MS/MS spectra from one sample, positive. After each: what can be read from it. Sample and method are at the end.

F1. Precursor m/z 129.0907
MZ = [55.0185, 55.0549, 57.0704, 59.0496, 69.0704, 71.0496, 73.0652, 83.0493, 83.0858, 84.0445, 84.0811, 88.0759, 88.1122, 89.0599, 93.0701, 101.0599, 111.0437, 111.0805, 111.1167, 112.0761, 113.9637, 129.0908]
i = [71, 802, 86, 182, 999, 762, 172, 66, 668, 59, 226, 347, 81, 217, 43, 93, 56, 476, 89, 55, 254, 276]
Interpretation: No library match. No formula scored well. Mass differences fit H2O to 111.0805, CH2O2 to 83.0858, C2H4O2 to 69.0704. Small ions: 111.0805 C7H11O+, 101.0599 C5H9O2+, 89.0599 C4H9O2+, 88.0759 C4H10NO+, 84.0811 C5H10N+, 84.0445 C4H6NO+, 83.0858 C6H11+, 83.0493 C5H7O+, 73.0652 C4H9O+, 71.0496 C4H7O+, 69.0704 C5H9+, 59.0496 C3H7O+, 57.0704 C4H9+, 55.0549 C4H7+, 55.0185 C3H3O+. Commonly read as 89.0599 (polyethylene glycol unit), 84.0811 (lysine or pipecolate immonium), though other structures fit. Eluted at 8.0 min.

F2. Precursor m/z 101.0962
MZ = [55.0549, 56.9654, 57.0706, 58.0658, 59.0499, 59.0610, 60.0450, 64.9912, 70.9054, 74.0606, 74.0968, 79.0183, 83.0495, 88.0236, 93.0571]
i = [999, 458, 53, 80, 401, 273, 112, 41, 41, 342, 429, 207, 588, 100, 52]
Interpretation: Best ion formula, uncertain: C6H13O+. This scan alone may not settle the call. Eluted at 8.0 min.

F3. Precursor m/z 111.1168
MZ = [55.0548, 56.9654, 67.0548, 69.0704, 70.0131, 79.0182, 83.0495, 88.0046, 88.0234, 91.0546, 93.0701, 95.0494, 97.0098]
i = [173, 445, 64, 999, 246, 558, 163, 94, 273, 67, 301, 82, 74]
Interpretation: Composition C8H15+; not identified further. This scan alone may not settle the call. Eluted at 8.0 min.

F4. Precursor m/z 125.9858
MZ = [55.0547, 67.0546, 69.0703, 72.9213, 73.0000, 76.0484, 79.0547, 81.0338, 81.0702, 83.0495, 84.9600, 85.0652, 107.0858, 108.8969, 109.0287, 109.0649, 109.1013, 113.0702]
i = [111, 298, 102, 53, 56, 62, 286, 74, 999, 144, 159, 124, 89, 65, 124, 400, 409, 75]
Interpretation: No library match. No formula scored well. Eluted at 8.1 min.

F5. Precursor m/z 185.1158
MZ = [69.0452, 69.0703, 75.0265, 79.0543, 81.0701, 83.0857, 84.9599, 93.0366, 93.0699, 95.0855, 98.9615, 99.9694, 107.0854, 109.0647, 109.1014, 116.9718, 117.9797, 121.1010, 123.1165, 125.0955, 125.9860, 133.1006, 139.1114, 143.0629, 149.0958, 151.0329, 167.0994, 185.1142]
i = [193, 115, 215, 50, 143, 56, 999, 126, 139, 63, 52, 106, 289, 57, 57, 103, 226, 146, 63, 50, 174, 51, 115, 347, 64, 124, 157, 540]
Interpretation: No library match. No formula scored well. Mass differences fit CH2O2 to 139.1114, CH2O2 + H2O to 121.1010. Small ions: 133.1006 C10H13+, 123.1165 C9H15+, 121.1010 C9H13+, 109.1014 C8H13+, 107.0854 C8H11+, 95.0855 C7H11+, 93.0699 C7H9+, 83.0857 C6H11+, 81.0701 C6H9+, 69.0703 C5H9+. Eluted at 8.1 min.

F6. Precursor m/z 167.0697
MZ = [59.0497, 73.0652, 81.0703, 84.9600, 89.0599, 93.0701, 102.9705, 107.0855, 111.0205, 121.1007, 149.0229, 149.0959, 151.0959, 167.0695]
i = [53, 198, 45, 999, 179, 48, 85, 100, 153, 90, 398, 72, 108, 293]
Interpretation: Likely formula C9H10O3 ([M+H]+, ion C9H11O3+). Much of the strong signal is not assigned to this ion. Eluted at 8.1 min.

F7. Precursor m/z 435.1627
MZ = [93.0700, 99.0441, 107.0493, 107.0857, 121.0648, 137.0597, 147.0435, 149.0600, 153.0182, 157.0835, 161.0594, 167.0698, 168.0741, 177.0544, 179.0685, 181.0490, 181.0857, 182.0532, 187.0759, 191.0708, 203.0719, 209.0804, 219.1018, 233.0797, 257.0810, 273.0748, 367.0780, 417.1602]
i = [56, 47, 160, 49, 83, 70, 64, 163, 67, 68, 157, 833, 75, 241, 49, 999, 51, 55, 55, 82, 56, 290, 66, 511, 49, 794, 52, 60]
label = ["C7H9+", "C5H7O2+", "C7H7O+", "C8H11+", "C8H9O+", "C8H9O2+", "C9H7O2+", "C9H9O2+", "C7H5O4+", "", "C10H9O2+", "C9H11O3+", "", "C10H9O3+", "", "C9H9O4+", "C10H13O3+", "", "C12H11O2+", "C11H11O3+", "", "C11H13O4+", "C13H15O3+", "C13H13O4+", "C15H13O4+ (C7H14O5 lost)", "C15H13O5+ (C7H14O4 lost)", "", ""]
Interpretation: Likely formula C22H26O9 ([M+H]+, ion C22H27O9+). (p = 0.86). Eluted at 8.1 min.
Chance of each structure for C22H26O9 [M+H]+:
  Ciwujiatone, COc1cc(C(=O)C2COC(c3cc(OC)c(O)c(OC)c3)C2CO)cc(OC)c1O (21%)
  something else (79%)

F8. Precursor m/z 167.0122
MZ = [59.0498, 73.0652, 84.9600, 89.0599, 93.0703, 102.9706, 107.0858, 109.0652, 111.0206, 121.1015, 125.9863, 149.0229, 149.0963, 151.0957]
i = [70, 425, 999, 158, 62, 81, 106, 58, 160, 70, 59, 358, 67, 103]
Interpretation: Likely inorganic or metal-containing ion. This scan alone may not settle the call. (p = 0.78). Eluted at 8.1 min.

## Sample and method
The study covers: Bacteria, Fungi
MS platform: Q Exactive Plus
Study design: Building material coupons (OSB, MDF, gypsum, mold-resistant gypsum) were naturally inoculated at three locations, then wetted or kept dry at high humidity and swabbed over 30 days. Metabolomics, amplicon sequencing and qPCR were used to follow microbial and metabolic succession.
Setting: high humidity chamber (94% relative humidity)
Material: building material coupon swab
Data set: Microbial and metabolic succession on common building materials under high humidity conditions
Keywords: metabolomics, built environment
